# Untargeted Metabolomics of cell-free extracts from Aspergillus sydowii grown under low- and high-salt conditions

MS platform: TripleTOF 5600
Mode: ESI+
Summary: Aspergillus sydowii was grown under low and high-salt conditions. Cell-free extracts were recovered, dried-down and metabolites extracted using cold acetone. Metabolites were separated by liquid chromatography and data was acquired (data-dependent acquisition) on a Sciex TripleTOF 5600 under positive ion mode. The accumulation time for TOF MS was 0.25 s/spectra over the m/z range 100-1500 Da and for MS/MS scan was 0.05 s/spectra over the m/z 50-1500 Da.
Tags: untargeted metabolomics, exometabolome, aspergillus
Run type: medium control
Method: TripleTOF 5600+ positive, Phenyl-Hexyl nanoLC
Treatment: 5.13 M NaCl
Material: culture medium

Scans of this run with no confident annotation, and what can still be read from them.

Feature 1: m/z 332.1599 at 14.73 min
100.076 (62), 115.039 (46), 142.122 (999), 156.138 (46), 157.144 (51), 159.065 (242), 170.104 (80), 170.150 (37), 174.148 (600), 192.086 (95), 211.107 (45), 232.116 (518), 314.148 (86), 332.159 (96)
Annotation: Tentative composition C17H22N3O4+. This ion alone may not settle the call.
Peak formulas, by exact mass: 100.076 = C5H10NO+; 115.039 = C5H7O3+; 142.122 = C8H16NO+; 156.138 = C9H18NO+; 159.065 = C7H11O4+; 211.107 = C10H15N2O3+; 314.148 = C17H20N3O3+ (loss of H2O); 332.159 = precursor

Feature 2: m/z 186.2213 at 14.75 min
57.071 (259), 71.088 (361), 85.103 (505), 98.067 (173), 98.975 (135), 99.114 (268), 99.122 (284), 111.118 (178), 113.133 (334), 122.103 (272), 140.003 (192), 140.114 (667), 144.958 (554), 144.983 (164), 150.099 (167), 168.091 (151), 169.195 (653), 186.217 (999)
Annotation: Precursor loses NH3 to 169.195. By mass alone: 169.195 C12H25+, 113.133 C8H17+, 85.103 C6H13+.

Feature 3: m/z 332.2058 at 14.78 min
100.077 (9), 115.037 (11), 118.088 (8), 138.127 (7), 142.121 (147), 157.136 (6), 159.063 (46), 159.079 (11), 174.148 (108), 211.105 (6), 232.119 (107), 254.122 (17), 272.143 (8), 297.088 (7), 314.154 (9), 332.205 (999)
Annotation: Tentative composition C16H30NO6+.
Peak formulas, by exact mass: 138.127 = C9H16N+; 142.121 = C8H16NO+; 159.079 = C11H11O+; 174.148 = C9H20NO2+; 232.119 = C10H18NO5+; 332.205 = precursor

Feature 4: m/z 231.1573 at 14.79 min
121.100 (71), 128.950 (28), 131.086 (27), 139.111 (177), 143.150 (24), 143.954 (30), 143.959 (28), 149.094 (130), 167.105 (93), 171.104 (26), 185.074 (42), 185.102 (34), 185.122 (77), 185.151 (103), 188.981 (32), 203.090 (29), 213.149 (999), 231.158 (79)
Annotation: Tentative composition C12H23O4+. This ion alone may not settle the call.
Peak formulas, by exact mass: 121.100 = C9H13+; 139.111 = C9H15O+ (loss of C3H8O3); 149.094 = C10H13O+ (loss of C2H10O3); 213.149 = C12H21O3+ (loss of H2O); 231.158 = precursor

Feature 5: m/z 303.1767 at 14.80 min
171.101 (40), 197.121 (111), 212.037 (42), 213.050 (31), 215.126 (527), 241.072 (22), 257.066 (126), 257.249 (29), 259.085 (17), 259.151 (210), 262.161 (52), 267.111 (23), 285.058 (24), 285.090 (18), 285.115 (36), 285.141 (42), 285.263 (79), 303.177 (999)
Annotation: Tentative composition C15H27O6+. This ion alone may not settle the call.
Peak formulas, by exact mass: 171.101 = C9H15O3+; 215.126 = C11H19O4+ (loss of C4H8O2); 303.177 = precursor

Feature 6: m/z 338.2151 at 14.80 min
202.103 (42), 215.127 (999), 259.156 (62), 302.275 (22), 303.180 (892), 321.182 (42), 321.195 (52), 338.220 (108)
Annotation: Likely formula C15H28O7 ([M+NH4]+, ion C15H32NO7+).

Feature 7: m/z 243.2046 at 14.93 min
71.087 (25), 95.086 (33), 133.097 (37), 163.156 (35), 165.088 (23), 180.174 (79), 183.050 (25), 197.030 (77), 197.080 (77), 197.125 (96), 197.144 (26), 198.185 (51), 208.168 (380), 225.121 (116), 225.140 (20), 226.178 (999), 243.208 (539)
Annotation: Likely formula C13H26N2O2 ([M+H]+, ion C13H27N2O2+). Class: Fatty Acyls.
Peak formulas, by exact mass: 180.174 = C12H22N+ (loss of CH5NO2); 198.185 = C12H24NO+ (loss of CH3NO); 208.168 = C13H22NO+ (loss of H2O + NH3); 226.178 = C13H24NO2+ (loss of NH3); 243.208 = precursor
Candidates for C13H26N2O2 [M+H]+, with the chance of each: tridecanediamide, NC(=O)CCCCCCCCCCCC(N)=O, p=39%; something else, p=61%

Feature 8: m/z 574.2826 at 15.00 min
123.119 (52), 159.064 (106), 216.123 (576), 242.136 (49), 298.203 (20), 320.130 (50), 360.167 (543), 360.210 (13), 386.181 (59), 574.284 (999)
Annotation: Tentative composition C27H44NO12+.
Peak formulas, by exact mass: 159.064 = C7H11O4+; 216.123 = C10H18NO4+; 242.136 = C12H20NO4+; 360.167 = C16H26NO8+; 386.181 = C18H28NO8+; 574.284 = precursor

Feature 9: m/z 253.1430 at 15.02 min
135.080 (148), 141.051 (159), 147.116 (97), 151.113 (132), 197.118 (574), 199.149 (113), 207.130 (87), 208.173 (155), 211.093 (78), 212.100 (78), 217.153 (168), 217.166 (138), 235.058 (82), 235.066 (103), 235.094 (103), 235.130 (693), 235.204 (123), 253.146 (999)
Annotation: Tentative composition C14H21O4+.

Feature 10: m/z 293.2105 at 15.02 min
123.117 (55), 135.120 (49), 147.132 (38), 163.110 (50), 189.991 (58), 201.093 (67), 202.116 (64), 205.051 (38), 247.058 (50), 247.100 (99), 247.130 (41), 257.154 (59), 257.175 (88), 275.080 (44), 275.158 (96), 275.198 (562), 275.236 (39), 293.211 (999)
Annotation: Tentative composition C18H29O3+.
Peak formulas, by exact mass: 123.117 = C9H15+; 163.110 = C11H15O+; 275.198 = C18H27O2+ (loss of H2O); 293.211 = precursor

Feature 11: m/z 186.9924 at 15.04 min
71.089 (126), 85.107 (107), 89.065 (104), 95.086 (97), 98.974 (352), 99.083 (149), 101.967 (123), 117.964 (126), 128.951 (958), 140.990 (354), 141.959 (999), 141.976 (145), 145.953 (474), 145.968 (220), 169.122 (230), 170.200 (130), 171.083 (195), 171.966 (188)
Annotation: Reads as inorganic or metal-containing ion.

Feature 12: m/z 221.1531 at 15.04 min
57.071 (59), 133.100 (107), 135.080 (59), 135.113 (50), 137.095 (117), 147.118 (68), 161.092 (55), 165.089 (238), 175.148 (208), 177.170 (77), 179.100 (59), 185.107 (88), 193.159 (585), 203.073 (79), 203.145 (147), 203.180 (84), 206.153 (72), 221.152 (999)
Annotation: Likely formula C14H20O2 ([M+H]+, ion C14H21O2+). A better scan would help confirm this.
Peak formulas, by exact mass: 57.071 = C4H9+; 133.100 = C10H13+ (loss of C4H8O2); 135.080 = C9H11O+ (loss of C5H10O); 137.095 = C9H13O+ (loss of C5H8O); 175.148 = C13H19+ (loss of CH2O2); 193.159 = C13H21O+ (loss of CO); 221.152 = precursor
Candidates for C14H20O2 [M+H]+, with the chance of each: 2,6-Di-tert-butyl-1,4-benzoquinone, CC(C)(C)C1=CC(=O)C=C(C(C)(C)C)C1=O, p=24%; 3,5-Di-tert-butyl-o-benzoquinone, CC(C)(C)C1=CC(=O)C(=O)C(C(C)(C)C)=C1, p=8%; CC(C)(C)C1=CC(=O)C(C(C)(C)C)=CC1=O, p=5%; something else, p=63%

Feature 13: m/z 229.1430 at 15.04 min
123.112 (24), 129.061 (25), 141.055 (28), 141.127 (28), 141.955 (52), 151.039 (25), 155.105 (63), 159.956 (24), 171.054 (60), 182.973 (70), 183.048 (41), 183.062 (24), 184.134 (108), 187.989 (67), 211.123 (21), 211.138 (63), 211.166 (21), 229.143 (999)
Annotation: Tentative composition C12H21O4+. This ion alone may not settle the call.

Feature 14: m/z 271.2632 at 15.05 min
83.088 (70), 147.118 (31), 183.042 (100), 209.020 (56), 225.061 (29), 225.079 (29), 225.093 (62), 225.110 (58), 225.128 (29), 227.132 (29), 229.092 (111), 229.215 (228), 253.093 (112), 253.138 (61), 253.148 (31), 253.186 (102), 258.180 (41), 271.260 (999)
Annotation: Precursor loses C3H6 to 229.215.

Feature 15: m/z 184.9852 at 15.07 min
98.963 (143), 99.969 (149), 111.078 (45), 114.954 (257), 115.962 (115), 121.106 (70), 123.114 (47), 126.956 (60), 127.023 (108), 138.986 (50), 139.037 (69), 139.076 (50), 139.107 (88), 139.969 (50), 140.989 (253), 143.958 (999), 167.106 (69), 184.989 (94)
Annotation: Reads as inorganic or metal-containing ion.

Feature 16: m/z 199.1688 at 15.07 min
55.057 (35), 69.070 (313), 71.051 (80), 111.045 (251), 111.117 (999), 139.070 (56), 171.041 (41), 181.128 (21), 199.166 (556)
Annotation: Candidate ion formulas, none certain: C12H23O2+ (50% of fragment height). By mass alone: 111.117 C8H15+, 69.070 C5H9+.

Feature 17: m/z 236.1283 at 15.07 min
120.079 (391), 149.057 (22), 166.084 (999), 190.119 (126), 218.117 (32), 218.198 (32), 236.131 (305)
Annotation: Tentative composition C13H18NO3+. Much of the strong signal is not assigned to this ion.

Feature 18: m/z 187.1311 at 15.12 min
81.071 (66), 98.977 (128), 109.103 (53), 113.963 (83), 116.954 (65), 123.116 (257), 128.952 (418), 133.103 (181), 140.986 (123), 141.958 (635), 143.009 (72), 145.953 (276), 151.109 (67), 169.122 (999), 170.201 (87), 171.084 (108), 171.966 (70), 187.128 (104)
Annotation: Likely formula C10H18O3 ([M+H]+, ion C10H19O3+).

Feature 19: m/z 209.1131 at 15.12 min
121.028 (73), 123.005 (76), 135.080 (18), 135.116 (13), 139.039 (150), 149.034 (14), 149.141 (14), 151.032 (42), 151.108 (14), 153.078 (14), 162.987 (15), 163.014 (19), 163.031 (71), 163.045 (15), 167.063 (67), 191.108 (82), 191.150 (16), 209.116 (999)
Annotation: Composition C10H18NaO3+; not identified further. This ion alone may not settle the call.

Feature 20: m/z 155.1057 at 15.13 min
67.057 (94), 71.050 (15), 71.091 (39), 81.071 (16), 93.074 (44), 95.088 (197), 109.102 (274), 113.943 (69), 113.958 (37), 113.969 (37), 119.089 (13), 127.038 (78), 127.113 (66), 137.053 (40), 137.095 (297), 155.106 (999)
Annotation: Likely formula C9H14O2 ([M+H]+, ion C9H15O2+). A better scan would help confirm this.
Peak formulas, by exact mass: 71.050 = C4H7O+ (loss of C5H8O); 81.071 = C6H9+ (loss of C3H6O2); 109.102 = C8H13+ (loss of CH2O2); 127.113 = C8H15O+ (loss of CO); 137.095 = C9H13O+ (loss of H2O); 155.106 = precursor

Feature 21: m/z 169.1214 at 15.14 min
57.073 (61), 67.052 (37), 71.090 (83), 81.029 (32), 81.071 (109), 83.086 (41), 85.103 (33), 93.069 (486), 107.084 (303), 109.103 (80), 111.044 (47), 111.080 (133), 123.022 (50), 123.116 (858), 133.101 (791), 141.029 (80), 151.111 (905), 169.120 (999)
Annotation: Likely formula C10H16O2 ([M+H]+, ion C10H17O2+).
Peak formulas, by exact mass: 81.071 = C6H9+ (loss of C4H8O2); 83.086 = C6H11+ (loss of C4H6O2); 93.069 = C7H9+ (loss of C3H8O2); 107.084 = C8H11+ (loss of C2H6O2); 111.044 = C6H7O2+ (loss of C4H10); 111.080 = C7H11O+ (loss of C3H6O); 123.116 = C9H15+ (loss of CH2O2); 133.101 = C10H13+ (loss of 2 H2O); 151.111 = C10H15O+ (loss of H2O); 169.120 = precursor

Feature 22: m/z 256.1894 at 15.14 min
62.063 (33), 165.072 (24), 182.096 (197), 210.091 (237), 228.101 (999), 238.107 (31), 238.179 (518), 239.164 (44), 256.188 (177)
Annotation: Tentative composition C14H26NO3+. This ion alone may not settle the call. Much of the strong signal is not assigned to this ion.

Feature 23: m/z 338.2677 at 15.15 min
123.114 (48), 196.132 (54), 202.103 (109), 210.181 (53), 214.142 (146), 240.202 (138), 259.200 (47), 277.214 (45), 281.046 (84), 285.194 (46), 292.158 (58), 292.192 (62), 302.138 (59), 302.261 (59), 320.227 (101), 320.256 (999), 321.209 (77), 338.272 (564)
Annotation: Tentative composition C20H36NO3+.
Peak formulas, by exact mass: 196.132 = C11H18NO2+; 214.142 = C11H20NO3+; 277.214 = C18H29O2+ (loss of C2H7NO); 320.256 = C20H34NO2+ (loss of H2O); 338.272 = precursor

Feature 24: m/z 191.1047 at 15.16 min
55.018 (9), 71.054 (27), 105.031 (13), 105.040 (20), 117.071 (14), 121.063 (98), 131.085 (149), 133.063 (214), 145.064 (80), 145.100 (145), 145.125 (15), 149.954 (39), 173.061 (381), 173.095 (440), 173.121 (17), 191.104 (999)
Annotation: Precursor loses H2O to 173.095, CH2O2 to 145.100, C2H6O to 145.064.

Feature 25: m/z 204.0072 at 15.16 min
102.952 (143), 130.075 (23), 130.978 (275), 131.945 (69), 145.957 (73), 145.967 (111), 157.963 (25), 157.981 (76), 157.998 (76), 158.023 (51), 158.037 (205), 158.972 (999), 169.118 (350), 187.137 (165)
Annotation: Reads as inorganic or metal-containing ion. A better scan would help confirm this.
